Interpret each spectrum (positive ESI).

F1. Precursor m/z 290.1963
strong (>30%): 127.0755 [C7H11O2+] 169.0860
medium (5-30%): 59.0498 [C3H7O+] 101.0599 [C5H9O2+] 109.0649 [C7H9O+] 111.0444 [C6H7O2+] 121.1013 [C9H13+] 123.0806 139.1120 [C9H15O+] 139.1314 157.1228 [C9H17O2+] 167.1067 185.1179 [C10H17O3+] 227.1282 [C12H19O4+ loss of C2H9NO] 237.1126
weak (<5%): 101.0658
Result: Ion formula probably C14H28NO5+. RT 113 s.

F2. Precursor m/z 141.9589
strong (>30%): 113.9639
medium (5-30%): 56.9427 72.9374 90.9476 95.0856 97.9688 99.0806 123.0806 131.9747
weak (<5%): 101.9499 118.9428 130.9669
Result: Probably not a sample metabolite as such: iron adduct ion, FeC3H4NO2+. RT 114 s.

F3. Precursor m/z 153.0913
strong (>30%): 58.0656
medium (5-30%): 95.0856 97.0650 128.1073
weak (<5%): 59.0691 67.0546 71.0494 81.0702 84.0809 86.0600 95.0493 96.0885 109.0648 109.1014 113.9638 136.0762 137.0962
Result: Composition C9H13O2+; not identified further. Some main peaks are unassigned, so the spectrum may be mixed. RT 114 s.

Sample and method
Source: Homo sapiens
Acquired on: Q Exactive
This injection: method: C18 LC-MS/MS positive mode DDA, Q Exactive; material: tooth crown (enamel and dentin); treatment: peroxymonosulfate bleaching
Study: phase 3 300 human teeth samples
Repository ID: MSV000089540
